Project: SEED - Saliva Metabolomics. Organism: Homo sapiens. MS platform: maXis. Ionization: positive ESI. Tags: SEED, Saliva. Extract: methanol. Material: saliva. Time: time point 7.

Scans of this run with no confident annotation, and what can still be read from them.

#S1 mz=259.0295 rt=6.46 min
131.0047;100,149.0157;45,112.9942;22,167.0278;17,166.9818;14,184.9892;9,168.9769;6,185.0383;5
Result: Reads as metal adduct ion.

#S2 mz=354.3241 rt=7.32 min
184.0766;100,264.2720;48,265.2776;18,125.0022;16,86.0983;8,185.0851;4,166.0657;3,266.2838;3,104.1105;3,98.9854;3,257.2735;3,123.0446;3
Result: No formula scored well. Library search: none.

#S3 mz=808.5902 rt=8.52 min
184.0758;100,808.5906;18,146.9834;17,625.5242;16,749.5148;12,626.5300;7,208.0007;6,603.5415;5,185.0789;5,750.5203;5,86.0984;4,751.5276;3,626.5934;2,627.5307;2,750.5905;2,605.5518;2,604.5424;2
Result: Best ion formula, uncertain: C44H84NNaO8P+. Another ion of the same compound would help confirm this.
Assigned peaks: 808.5906 C44H84NNaO8P+ precursor | 749.5148 C41H75NaO8P+ | 603.5415 C39H71O4+ | 184.0758 C12H10NO+

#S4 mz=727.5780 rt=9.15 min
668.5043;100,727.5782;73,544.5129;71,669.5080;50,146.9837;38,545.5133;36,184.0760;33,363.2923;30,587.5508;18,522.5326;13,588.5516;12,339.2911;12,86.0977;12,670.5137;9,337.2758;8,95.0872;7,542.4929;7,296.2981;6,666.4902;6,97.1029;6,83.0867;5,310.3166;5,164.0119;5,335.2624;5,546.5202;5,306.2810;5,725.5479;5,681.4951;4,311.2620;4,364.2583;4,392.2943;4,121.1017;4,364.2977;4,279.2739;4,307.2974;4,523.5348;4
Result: Ion C39H81N2NaO6P+, likely [M+Na]+ of C39H81N2O6P; structure open. This scan alone may not settle the call.
Assigned peaks: 727.5782 C39H81N2NaO6P+ precursor | 668.5043 C36H72NNaO6P+ | 588.5516 C35H75NO3P+ | 306.2810 C20H36NO+ | 296.2981 C19H38NO+ | 184.0760 C12H10NO+ | 97.1029 C7H13+ | 95.0872 C7H11+ | 86.0977 C5H12N+ | 83.0867 C6H11+

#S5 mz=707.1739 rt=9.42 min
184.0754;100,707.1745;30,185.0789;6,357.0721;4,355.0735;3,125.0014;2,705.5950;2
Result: Reads as siloxane background ion. This scan alone may not settle the call.

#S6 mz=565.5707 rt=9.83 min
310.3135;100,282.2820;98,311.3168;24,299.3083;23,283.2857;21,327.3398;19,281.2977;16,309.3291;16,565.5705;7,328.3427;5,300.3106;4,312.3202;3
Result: [M+H]+ of C36H72N2O2; probably N-[2-(hexadecanoylamino)ethyl]octadecanamide, CCCCCCCCCCCCCCCCCC(=O)NCCNC(=O)CCCCCCCCCCCCCCC or a near isomer. Likely class: Fatty Acyls.
Assigned peaks: 565.5705 C36H73N2O2+ precursor | 327.3398 C20H43N2O+ | 310.3135 C20H40NO+ | 309.3291 C20H41N2+ | 299.3083 C18H39N2O+ | 282.2820 C18H36NO+ | 281.2977 C18H37N2+
Ranked candidates for C36H72N2O2 [M+H]+: N-[2-(hexadecanoylamino)ethyl]octadecanamide, CCCCCCCCCCCCCCCCCC(=O)NCCNC(=O)CCCCCCCCCCCCCCC: 73% | other: 27%

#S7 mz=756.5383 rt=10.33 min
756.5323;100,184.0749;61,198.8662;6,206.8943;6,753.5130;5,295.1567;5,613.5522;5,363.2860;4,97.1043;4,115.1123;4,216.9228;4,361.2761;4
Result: Tentative formulas, best first: C43H75NNaO8+ (score 0.13, explains 70%). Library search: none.

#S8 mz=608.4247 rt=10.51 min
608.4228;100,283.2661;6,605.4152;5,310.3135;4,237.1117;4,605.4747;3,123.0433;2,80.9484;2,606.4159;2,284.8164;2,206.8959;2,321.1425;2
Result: Best ion formula, uncertain: C36H60NNaO3P+. Another ion of the same compound would help confirm this.

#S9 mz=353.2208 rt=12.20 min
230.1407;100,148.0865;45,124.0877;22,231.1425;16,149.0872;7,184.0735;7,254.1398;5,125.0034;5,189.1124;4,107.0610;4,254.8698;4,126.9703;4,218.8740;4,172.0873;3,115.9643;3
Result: Reads as magnesium adduct ion (MgC13H35N3O4S+). This scan alone may not settle the call.
